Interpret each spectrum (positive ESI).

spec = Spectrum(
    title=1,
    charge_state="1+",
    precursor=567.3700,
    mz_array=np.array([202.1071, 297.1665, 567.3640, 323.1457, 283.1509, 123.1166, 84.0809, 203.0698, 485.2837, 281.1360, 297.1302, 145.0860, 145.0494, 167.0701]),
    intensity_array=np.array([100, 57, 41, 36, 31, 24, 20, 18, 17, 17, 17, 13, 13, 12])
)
Fragments with one fitting formula: 123.1166 C9H15+, 84.0809 C5H10N+. Commonly read as 84.0809 (lysine or pipecolate immonium), though other structures fit. Observed at 2.1 min.

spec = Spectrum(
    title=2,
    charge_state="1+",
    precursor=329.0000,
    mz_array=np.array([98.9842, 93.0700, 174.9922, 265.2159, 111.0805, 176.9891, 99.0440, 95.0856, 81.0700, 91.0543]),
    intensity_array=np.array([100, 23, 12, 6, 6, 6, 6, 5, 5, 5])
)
Fragments with one fitting formula: 95.0856 C7H11+, 93.0700 C7H9+. Observed at 4.6 min.

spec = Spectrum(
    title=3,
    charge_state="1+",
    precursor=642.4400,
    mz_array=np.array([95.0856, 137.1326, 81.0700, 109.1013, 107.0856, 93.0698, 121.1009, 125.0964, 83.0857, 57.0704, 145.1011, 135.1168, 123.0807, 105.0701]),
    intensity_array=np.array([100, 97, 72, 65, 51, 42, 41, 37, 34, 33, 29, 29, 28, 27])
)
Formula candidates: C31H64NO12+ 0.15. Fragments with one fitting formula: 145.1011 C11H13+, 137.1326 C10H17+, 135.1168 C10H15+, 109.1013 C8H13+, 107.0856 C8H11+, 105.0701 C8H9+, 95.0856 C7H11+, 93.0698 C7H9+, 83.0857 C6H11+, 81.0700 C6H9+, 57.0704 C4H9+. Observed at 5.2 min.

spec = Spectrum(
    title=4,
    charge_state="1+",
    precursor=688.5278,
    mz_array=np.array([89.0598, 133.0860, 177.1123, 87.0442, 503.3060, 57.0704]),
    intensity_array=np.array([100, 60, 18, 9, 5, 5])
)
Best ion formula, uncertain: C38H75NO7P+. This scan alone may not settle the call. (p = 0.82). Observed at 5.4 min.
Peak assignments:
  87.0442 C4H7O2+
  57.0704 C4H9+

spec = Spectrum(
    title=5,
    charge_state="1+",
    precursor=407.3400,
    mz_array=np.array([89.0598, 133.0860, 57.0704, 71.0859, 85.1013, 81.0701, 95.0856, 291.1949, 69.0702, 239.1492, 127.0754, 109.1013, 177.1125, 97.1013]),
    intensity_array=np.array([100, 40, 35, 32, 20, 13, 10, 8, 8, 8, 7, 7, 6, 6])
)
Fragments with one fitting formula: 109.1013 C8H13+, 97.1013 C7H13+, 95.0856 C7H11+, 89.0598 C4H9O2+, 85.1013 C6H13+, 81.0701 C6H9+, 71.0859 C5H11+, 69.0702 C5H9+, 57.0704 C4H9+. Commonly read as 89.0598 (polyethylene glycol unit), though other structures fit. Observed at 5.5 min.

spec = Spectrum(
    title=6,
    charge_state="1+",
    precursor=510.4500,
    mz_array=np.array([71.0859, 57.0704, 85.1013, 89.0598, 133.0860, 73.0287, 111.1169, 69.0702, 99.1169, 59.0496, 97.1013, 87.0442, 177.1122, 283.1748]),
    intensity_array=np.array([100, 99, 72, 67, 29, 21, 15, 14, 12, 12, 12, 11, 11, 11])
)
Fragments with one fitting formula: 111.1169 C8H15+, 99.1169 C7H15+, 97.1013 C7H13+, 89.0598 C4H9O2+, 87.0442 C4H7O2+, 85.1013 C6H13+, 73.0287 C3H5O2+, 71.0859 C5H11+, 69.0702 C5H9+, 59.0496 C3H7O+, 57.0704 C4H9+. Commonly read as 89.0598 (polyethylene glycol unit), though other structures fit. Observed at 5.7 min.

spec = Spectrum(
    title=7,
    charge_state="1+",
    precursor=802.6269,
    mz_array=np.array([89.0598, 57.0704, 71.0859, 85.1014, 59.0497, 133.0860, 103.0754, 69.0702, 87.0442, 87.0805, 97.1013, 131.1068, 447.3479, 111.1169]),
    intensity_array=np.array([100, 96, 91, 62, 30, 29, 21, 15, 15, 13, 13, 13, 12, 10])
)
Best ion formula, uncertain: C41H88NO13+. (p = 0.67). Observed at 5.8 min.
Peak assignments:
  131.1068 C7H15O2+
  111.1169 C8H15+
  103.0754 C5H11O2+
  97.1013 C7H13+
  89.0598 C4H9O2+
  87.0805 C5H11O+
  87.0442 C4H7O2+
  85.1014 C6H13+
  71.0859 C5H11+
  69.0702 C5H9+
  59.0497 C3H7O+
  57.0704 C4H9+
Structure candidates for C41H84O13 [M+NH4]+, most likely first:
  CCCCCCCCCCCCCOCCOCCOCCOCCOCCOCCOCCOCCOCCOCCOCCOCCOCCCC: 15%
  CCCCCCCCCCCCCCCCCOCCOCCOCCOCCOCCOCCOCCOCCOCCOCCOCCOCCO: 8%
  other: 77%

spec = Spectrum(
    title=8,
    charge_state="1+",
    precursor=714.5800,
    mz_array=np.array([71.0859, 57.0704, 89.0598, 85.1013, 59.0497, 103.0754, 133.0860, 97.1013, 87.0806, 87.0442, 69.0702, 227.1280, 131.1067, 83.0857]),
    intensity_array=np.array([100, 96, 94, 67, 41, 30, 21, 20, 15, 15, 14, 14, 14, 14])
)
Fragments with one fitting formula: 97.1013 C7H13+, 89.0598 C4H9O2+, 87.0442 C4H7O2+, 85.1013 C6H13+, 83.0857 C6H11+, 71.0859 C5H11+, 69.0702 C5H9+, 59.0497 C3H7O+, 57.0704 C4H9+. Commonly read as 89.0598 (polyethylene glycol unit), though other structures fit. Observed at 5.9 min.

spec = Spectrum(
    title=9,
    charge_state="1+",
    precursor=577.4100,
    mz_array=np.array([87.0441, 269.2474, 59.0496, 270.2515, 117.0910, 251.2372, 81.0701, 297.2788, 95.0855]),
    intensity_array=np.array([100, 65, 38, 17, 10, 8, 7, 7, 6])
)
Formula candidates: C34H57O7+ 0.77. If right, neutral C34H56O7, [M+H]+. Assuming C34H57O7+: assigned ions: 297.2788 C19H37O2+, 269.2474 C17H33O2+, 251.2372 C17H31O+, 117.0910 C6H13O2+, 95.0855 C7H11+, 87.0441 C4H7O2+, 81.0701 C6H9+, 59.0496 C3H7O+. Observed at 6.7 min.

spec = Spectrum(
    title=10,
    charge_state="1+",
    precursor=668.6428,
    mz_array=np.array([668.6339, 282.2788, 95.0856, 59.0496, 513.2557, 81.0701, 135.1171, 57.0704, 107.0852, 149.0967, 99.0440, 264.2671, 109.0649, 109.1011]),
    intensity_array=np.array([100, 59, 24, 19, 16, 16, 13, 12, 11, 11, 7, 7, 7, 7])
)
Fragments with one fitting formula: 149.0967 C10H13O+, 135.1171 C10H15+, 109.1011 C8H13+, 107.0852 C8H11+, 95.0856 C7H11+, 81.0701 C6H9+, 59.0496 C3H7O+, 57.0704 C4H9+. Observed at 6.8 min.

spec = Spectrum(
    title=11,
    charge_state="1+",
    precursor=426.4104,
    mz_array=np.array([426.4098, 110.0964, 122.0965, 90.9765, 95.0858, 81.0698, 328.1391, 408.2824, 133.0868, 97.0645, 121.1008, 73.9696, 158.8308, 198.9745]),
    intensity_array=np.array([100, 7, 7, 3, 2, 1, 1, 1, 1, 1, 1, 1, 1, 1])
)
Best ion formula, uncertain: C30H52N+. This ion alone may not settle the call. (p = 0.75). Observed at 7.5 min.
Peak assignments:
  426.4098 precursor
  122.0965 C8H12N+
  110.0964 C7H12N+
  95.0858 C7H11+
  81.0698 C6H9+

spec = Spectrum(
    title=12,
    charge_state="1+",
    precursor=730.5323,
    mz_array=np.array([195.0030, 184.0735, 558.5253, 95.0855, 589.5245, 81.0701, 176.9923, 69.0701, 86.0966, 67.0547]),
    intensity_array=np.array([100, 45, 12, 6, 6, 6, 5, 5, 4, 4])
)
Best ion formula, uncertain: C40H77NO8P+. This scan alone may not settle the call. Much of the strong signal is not assigned to this ion. Observed at 7.7 min.

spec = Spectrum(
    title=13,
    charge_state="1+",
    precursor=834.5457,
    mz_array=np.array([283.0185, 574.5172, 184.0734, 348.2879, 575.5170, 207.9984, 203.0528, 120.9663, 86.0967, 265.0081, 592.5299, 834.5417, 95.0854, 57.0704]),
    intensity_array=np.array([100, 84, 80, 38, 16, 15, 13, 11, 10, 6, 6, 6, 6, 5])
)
A weak lead: PI-Cer 35:0;O3, C41H82NO12P, [M+Na]+. This ion alone may not settle the call. (p = 0.52). Observed at 7.7 min.
Peak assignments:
  834.5417 precursor
  283.0185 C6H13NaO9P+
  265.0081 C6H11NaO8P+
  207.9984 C3H8NNaO6P+
  203.0528 C6H12NaO6+
  95.0854 C7H11+
  86.0967 C5H12N+
  57.0704 C4H9+

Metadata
Sample origin: Homo sapiens
MS platform: Q Exactive
Preparation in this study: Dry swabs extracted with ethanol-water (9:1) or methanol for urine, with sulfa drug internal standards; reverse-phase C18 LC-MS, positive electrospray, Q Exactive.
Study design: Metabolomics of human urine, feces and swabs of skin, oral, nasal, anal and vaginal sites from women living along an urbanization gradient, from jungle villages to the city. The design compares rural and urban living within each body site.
Method: C18 positive ESI, Q Exactive
Clinical group: healthy
Extract: ethanol-water (9:1)
Material: anal region
Project: Amerindians UrbanizationGradient
